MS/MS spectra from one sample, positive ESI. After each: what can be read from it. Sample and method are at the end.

Spectrum(Title="S1", Precursor=461.2261, mz=np.array([86.096,101.071,120.081,127.087,132.102,141.102,142.087,143.118,159.092,166.088,169.097,171.113,183.114,185.166,187.108,187.144,188.111,200.140,201.124,202.128,203.108,212.092,215.104,215.141,217.120,229.119,247.129,263.141]), intensity=np.array([26,5,6,10,7,6,14,4,8,7,8,5,17,13,100,31,9,7,36,5,4,5,12,7,6,21,16,6]), label=["C5H12N+","C4H9N2O+","C8H10N+","C6H11N2O+","C6H14NO2+","C7H13N2O+","C7H12NO2+","C7H15N2O+","C10H11N2+","","C8H13N2O2+","C8H15N2O2+","C9H15N2O2+","C10H21N2O+","C8H15N2O3+","C9H19N2O2+","","C9H18N3O2+","C9H17N2O3+","","C13H15O2+","C10H14NO4+","C12H13N3O+•","","","C10H17N2O4+","C10H19N2O5+",""])
Assignment: Ion C19H33N4O9+, likely [M+H]+ of C19H32N4O9; structure open. Elutes at 223 s.

Spectrum(Title="S2", Precursor=304.1667, mz=np.array([118.066,130.066,132.081,144.080,146.061,159.092,170.060,188.071,189.075,205.098]), intensity=np.array([7,6,18,13,35,36,8,100,8,6]), label=["C8H8N+","C9H8N+","C9H10N+","C10H10N+","C9H8NO+","C10H11N2+","C11H8NO+","C11H10NO2+","","C11H13N2O2+"])
Assignment: Tentatively Val-trp, CC(C)C(N)C(=O)NC(Cc1c[nH]c2ccccc12)C(=O)O or a related isomer (C16H21N3O3, [M+H]+). Class: Carboxylic acids and derivatives. Elutes at 224 s.
Ranked candidates for C16H21N3O3 [M+H]+: Val-trp, CC(C)C(N)C(=O)NC(Cc1c[nH]c2ccccc12)C(=O)O 63%; 2-(2-aminopentanoylamino)-3-(1H-indol-3-yl)propanoic acid, CCCC(N)C(=O)NC(Cc1c[nH]c2ccccc12)C(=O)O 7%; tryptophylvaline, CC(C)C(NC(=O)C(N)Cc1c[nH]c2ccccc12)C(=O)O 4%; other 26%

Spectrum(Title="S3", Precursor=377.1469, mz=np.array([84.042,84.080,86.096,104.053,120.080,130.065,132.082,136.075,140.069,159.089,166.086,172.088,174.058,175.090,185.053,187.087,187.106,200.082,201.071,201.121,203.102,215.114,216.076,235.105,243.088,244.092,247.129,377.146]), intensity=np.array([5,6,15,11,28,10,5,9,5,8,6,31,9,8,6,6,6,11,5,8,5,5,10,5,100,17,7,31]), label=["","C5H10N+","C5H12N+","","C8H10N+","C9H8N+","","C8H10NO+","","","C9H12NO2+","C12H12O+•","","","","C11H11N2O+","","C11H10N3O+","","","C8H15N2O4+","C8H15N4O3+","C11H10N3O2+","","C12H11N4O2+","","","C17H21N4O6+ (precursor)"])
Assignment: Likely Riboflavin, Cc1cc2nc3c(=O)[nH]c(=O)nc-3n(CC(O)C(O)C(O)CO)c2cc1C (C17H20N4O6, [M+H]+). Class: Pteridines and derivatives. Elutes at 226 s.
Ranked candidates for C17H20N4O6 [M+H]+: Riboflavin, Cc1cc2nc3c(=O)[nH]c(=O)nc-3n(CC(O)C(O)C(O)CO)c2cc1C 84%; other 16%

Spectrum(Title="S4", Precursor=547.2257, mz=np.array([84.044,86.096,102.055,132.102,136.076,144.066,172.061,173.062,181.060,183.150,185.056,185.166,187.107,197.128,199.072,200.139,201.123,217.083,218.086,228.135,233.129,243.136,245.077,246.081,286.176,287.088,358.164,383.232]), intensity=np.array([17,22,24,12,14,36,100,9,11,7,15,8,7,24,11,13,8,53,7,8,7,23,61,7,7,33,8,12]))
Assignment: Fragments with one fitting formula: 144.066 C6H10NO3+, 136.076 C8H10NO+, 132.102 C6H14NO2+, 102.055 C4H8NO2+, 86.096 C5H12N+, 84.044 C4H6NO+. Possible markers: 86.096 (leucine or isoleucine immonium), 84.044 (glutamate or glutamine fragment). Elutes at 228 s.

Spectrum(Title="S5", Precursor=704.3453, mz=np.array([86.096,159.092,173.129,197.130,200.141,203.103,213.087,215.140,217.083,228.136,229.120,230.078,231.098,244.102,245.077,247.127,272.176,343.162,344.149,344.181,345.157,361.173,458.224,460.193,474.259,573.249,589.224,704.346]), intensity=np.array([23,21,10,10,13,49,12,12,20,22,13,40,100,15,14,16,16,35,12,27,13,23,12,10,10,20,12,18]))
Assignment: Fragments with one fitting formula: 159.092 C10H11N2+, 86.096 C5H12N+. Possible markers: 159.092 (tryptophan immonium), 86.096 (leucine or isoleucine immonium). Elutes at 228 s.

Spectrum(Title="S6", Precursor=302.1511, mz=np.array([81.071,86.095,110.071,114.055,116.070,120.080,130.064,132.081,142.064,143.117,144.083,159.091,160.095,170.061,285.120]), intensity=np.array([4,11,4,6,9,5,15,33,4,5,9,100,7,14,5]), label=["C6H9+","","C5H8N3+","C5H8NO2+","C5H10NO2+","C8H10N+","C9H8N+","C9H10N+","","C7H15N2O+","","C10H11N2+","","C11H8NO+",""])
Assignment: [M+H]+ of C16H19N3O3; probably trp-pro, NC(Cc1c[nH]c2ccccc12)C(=O)N1CCCC1C(=O)O or a near isomer. Class: Carboxylic acids and derivatives. Elutes at 229 s.
Ranked candidates for C16H19N3O3 [M+H]+: trp-pro, NC(Cc1c[nH]c2ccccc12)C(=O)N1CCCC1C(=O)O 82%; other 18%

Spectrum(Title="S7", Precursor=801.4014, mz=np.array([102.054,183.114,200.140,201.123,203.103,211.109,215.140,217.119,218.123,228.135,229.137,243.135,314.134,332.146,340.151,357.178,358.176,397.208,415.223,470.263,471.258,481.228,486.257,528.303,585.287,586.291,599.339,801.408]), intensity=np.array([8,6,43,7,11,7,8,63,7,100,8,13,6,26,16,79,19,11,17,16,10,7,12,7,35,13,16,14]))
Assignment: Fragments with one fitting formula: 102.054 C4H8NO2+. Elutes at 231 s.

Spectrum(Title="S8", Precursor=332.2191, mz=np.array([86.096,106.051,110.071,120.081,128.107,129.100,173.129,174.133,183.149,196.060]), intensity=np.array([41,6,8,7,20,5,100,14,6,7]), label=["C5H12N+","","C5H8N3+","C8H10N+","C7H14NO+","","C8H17N2O2+","","C10H19N2O+",""])
Assignment: Tentatively Ser-Ile-Leu, CCC(C)C(NC(=O)C(N)CO)C(=O)NC(CC(C)C)C(=O)O or a related isomer (C15H29N3O5, [M+H]+). Class: Carboxylic acids and derivatives. Elutes at 231 s.
Ranked candidates for C15H29N3O5 [M+H]+: Ser-Ile-Ile, CCC(C)C(NC(=O)C(NC(=O)C(N)CO)C(C)CC)C(=O)O 16%; Ser-Ile-Leu, CCC(C)C(NC(=O)C(N)CO)C(=O)NC(CC(C)C)C(=O)O 10%; Ser-Leu-Leu, CC(C)CC(NC(=O)C(CC(C)C)NC(=O)C(N)CO)C(=O)O 4%; Ser-Leu-Ile, CCC(C)C(NC(=O)C(CC(C)C)NC(=O)C(N)CO)C(=O)O 4%; other 66%

Spectrum(Title="S9", Precursor=360.2134, mz=np.array([86.096,87.100,88.038,116.071,120.081,132.102,138.091,141.103,156.101,157.134,166.087,183.113,184.100,187.109,201.124,202.127,212.094,213.122,215.139,229.118,247.130]), intensity=np.array([92,5,6,5,23,26,4,24,19,7,14,24,5,11,100,9,15,13,19,17,21]), label=["C5H12N+","","C3H6NO2+","C5H10NO2+","C8H10N+","C6H14NO2+","C8H12NO+","C7H13N2O+","C8H14NO2+","C8H17N2O+","","C9H15N2O2+","","C11H13N3+•","C9H17N2O3+","","C13H12N2O+•","C10H17N2O3+","C10H19N2O3+","C10H17N2O4+","C10H19N2O5+"])
Assignment: Tentatively Leu-Asp-Ile, CCC(C)C(NC(=O)C(CC(=O)O)NC(=O)C(N)CC(C)C)C(=O)O or a related isomer (C16H29N3O6, [M+H]+). Elutes at 234 s.
Ranked candidates for C16H29N3O6 [M+H]+: Ile-Asp-Ile, CCC(C)C(N)C(=O)NC(CC(=O)O)C(=O)NC(C(=O)O)C(C)CC 13%; Leu-Asp-Ile, CCC(C)C(NC(=O)C(CC(=O)O)NC(=O)C(N)CC(C)C)C(=O)O 8%; Ile-Asp-Leu, CCC(C)C(N)C(=O)NC(CC(=O)O)C(=O)NC(CC(C)C)C(=O)O 6%; Leu-Asp-Leu, CC(C)CC(N)C(=O)NC(CC(=O)O)C(=O)NC(CC(C)C)C(=O)O 6%; other 67%

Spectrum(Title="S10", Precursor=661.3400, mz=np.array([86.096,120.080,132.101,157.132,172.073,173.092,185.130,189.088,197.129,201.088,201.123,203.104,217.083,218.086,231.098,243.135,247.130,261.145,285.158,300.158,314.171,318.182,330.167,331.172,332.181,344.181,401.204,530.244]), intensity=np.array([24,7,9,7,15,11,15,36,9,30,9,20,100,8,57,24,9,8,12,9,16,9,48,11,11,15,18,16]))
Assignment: Fragments with one fitting formula: 120.080 C8H10N+, 86.096 C5H12N+. Possible markers: 86.096 (leucine or isoleucine immonium). Elutes at 236 s.

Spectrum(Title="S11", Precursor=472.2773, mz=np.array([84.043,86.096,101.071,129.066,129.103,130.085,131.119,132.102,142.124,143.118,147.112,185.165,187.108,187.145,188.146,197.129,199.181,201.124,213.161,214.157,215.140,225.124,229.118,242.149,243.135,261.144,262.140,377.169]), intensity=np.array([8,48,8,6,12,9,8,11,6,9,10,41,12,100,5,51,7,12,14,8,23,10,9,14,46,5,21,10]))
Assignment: Fragments with one fitting formula: 147.112 C6H15N2O2+, 143.118 C7H15N2O+, 142.124 C8H16NO+, 132.102 C6H14NO2+, 129.066 C5H9N2O2+, 101.071 C4H9N2O+, 86.096 C5H12N+. Possible markers: 86.096 (leucine or isoleucine immonium). Elutes at 239 s.

Spectrum(Title="S12", Precursor=489.2563, mz=np.array([84.043,86.096,102.055,110.070,120.080,132.102,136.076,141.103,155.119,156.102,183.113,183.152,187.108,197.129,198.132,200.138,201.124,202.127,203.121,215.140,225.125,228.138,229.119,229.155,243.135,244.140,249.160,263.138]), intensity=np.array([5,25,9,6,6,18,30,5,9,12,11,5,4,37,6,10,100,13,7,72,6,4,13,13,37,7,8,9]), label=["","C5H12N+","C4H8NO2+","","C8H10N+","C6H14NO2+","C8H10NO+","C7H13N2O+","C8H15N2O+","C8H14NO2+","C9H15N2O2+","","C8H15N2O3+","C10H17N2O2+","","C9H18N3O2+","C9H17N2O3+","","","C10H19N2O3+","","C15H18NO+","C10H17N2O4+","C11H21N2O3+","C11H19N2O4+","","C14H21N2O2+","C14H19N2O3+"])
Assignment: Ion formula probably C21H37N4O9+. Elutes at 240 s.

Spectrum(Title="S13", Precursor=394.1995, mz=np.array([84.043,84.080,86.096,88.040,102.054,103.055,120.080,121.083,129.102,130.063,132.101,141.101,156.103,166.085,169.062,183.113,184.097,187.108,197.128,201.123,202.129,212.095,217.100,229.117,235.107,243.134,247.127,392.266]), intensity=np.array([5,5,37,7,6,5,100,7,14,5,5,11,17,5,5,8,8,6,6,77,7,8,8,5,8,6,5,32]), label=["","C5H10N+","C5H12N+","C3H6NO2+","","C8H7+","C8H10N+","","C6H13N2O+","","C6H14NO2+","","","","","C9H15N2O2+","C9H14NO3+","C8H15N2O3+","C10H17N2O2+","C9H17N2O3+","","","","C10H17N2O4+","C12H15N2O3+","C11H19N2O4+","",""])
Assignment: Tentatively Leu-Asp-Phe, CC(C)CC(N)C(=O)NC(CC(=O)O)C(=O)NC(Cc1ccccc1)C(=O)O or a related isomer (C19H27N3O6, [M+H]+). Elutes at 242 s.

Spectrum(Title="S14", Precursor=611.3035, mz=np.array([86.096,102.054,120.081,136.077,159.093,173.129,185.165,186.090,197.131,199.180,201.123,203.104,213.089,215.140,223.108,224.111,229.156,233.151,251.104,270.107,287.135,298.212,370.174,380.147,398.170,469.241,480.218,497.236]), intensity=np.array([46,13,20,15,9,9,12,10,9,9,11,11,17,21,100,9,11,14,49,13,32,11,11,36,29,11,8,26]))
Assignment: Fragments with one fitting formula: 120.081 C8H10N+, 102.054 C4H8NO2+, 86.096 C5H12N+. Possible markers: 120.081 (phenylalanine immonium), 86.096 (leucine or isoleucine immonium). Elutes at 248 s.

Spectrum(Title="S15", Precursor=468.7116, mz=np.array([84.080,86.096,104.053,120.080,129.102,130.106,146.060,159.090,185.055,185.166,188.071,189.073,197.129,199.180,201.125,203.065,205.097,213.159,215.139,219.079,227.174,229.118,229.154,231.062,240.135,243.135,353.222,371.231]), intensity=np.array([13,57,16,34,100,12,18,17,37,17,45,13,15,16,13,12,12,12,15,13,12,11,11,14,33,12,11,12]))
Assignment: Fragments with one fitting formula: 120.080 C8H10N+, 86.096 C5H12N+, 84.080 C5H10N+. Possible markers: 120.080 (phenylalanine immonium), 86.096 (leucine or isoleucine immonium). Elutes at 248 s.

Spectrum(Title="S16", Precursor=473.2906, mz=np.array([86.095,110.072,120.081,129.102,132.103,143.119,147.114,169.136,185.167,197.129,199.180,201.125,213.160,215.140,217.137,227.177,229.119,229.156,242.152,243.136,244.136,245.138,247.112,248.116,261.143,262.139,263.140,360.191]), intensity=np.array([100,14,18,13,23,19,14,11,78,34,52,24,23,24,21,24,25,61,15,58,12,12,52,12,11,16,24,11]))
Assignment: Fragments with one fitting formula: 143.119 C7H15N2O+, 132.103 C6H14NO2+, 120.081 C8H10N+, 86.095 C5H12N+. Possible markers: 120.081 (phenylalanine immonium), 86.095 (leucine or isoleucine immonium). Elutes at 249 s.

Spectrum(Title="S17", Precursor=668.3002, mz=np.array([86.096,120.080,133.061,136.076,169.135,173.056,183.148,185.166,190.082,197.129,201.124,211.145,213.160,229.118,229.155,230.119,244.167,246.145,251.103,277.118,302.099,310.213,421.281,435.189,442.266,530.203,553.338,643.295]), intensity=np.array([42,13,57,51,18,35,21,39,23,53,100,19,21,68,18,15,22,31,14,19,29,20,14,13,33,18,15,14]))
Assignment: Fragments with one fitting formula: 86.096 C5H12N+. Possible markers: 86.096 (leucine or isoleucine immonium). Elutes at 251 s.

Spectrum(Title="S18", Precursor=569.3649, mz=np.array([86.096,110.072,120.080,129.102,136.076,159.087,185.131,185.165,196.143,197.130,201.120,211.146,213.085,213.160,214.156,215.140,216.144,224.141,225.123,228.134,229.154,242.151,243.153,328.223,337.223,342.209,355.234,356.229]), intensity=np.array([34,11,17,15,11,8,8,7,15,30,9,8,9,7,100,93,10,32,9,9,25,73,16,9,15,8,41,7]), label=["C5H12N+","C5H8N3+","C8H10N+","C6H13N2O+","C8H10NO+","C5H11N4O2+","","C10H21N2O+","C8H16N6+•","","","","","C11H21N2O2+","C10H20N3O2+","C10H19N2O3+","","C13H20O3+•","C11H17N2O3+","C10H18N3O3+","C11H21N2O3+","C11H20N3O3+","","C16H30N3O4+","","","C17H31N4O4+","C16H30N5O4+"])
Assignment: Ion C27H49N6O7+, likely [M+H]+ of C27H48N6O7; structure open. Elutes at 252 s.

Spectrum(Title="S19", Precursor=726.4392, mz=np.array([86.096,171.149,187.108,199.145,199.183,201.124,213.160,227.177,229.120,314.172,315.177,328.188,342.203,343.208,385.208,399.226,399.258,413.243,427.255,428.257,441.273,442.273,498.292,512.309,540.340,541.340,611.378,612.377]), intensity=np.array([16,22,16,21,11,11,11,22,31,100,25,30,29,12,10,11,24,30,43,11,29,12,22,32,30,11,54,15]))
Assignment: Fragments with one fitting formula: 86.096 C5H12N+. Possible markers: 86.096 (leucine or isoleucine immonium). Elutes at 259 s.

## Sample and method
Organism or sample type: Kyphosus hawaiiensis
Instrument: maXis
Preparation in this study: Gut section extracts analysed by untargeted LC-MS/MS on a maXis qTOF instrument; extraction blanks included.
Sample: treatment: Sargassum diet; material: gut (foregut or midgut); setting: farmed
Data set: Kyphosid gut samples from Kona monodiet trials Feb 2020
Keywords: fish, seaweed, digestion, metabolomics
